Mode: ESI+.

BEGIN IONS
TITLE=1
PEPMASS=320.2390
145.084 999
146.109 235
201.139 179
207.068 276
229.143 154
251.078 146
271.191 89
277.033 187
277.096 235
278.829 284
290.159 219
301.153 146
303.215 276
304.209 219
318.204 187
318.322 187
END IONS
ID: Tentative composition C16H34NO5+. A better scan would help confirm this. Some main peaks are unassigned, so the spectrum may be mixed. Eluted at 403 s.

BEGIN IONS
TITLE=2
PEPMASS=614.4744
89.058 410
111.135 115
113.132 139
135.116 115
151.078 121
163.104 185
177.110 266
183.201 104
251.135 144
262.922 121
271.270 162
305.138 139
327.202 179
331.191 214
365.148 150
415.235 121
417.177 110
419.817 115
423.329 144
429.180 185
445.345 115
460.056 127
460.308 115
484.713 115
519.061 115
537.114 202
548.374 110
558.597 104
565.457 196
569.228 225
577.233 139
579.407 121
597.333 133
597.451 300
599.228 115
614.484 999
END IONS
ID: Mass differences fit NH3 to 597.451. By mass alone: 113.132 C8H17+. No formula scored well. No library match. Eluted at 409 s.

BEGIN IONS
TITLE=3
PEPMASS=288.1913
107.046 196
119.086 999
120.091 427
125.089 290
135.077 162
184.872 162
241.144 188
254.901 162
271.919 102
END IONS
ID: Candidate ion formulas, none certain: C13H26N3O4+ (64% of fragment height). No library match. Eluted at 413 s.

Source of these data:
Acquired on: maXis
Run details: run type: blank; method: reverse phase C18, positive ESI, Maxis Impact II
Data set: Lululemon clothes study
Tags: clothes, beauty
Repository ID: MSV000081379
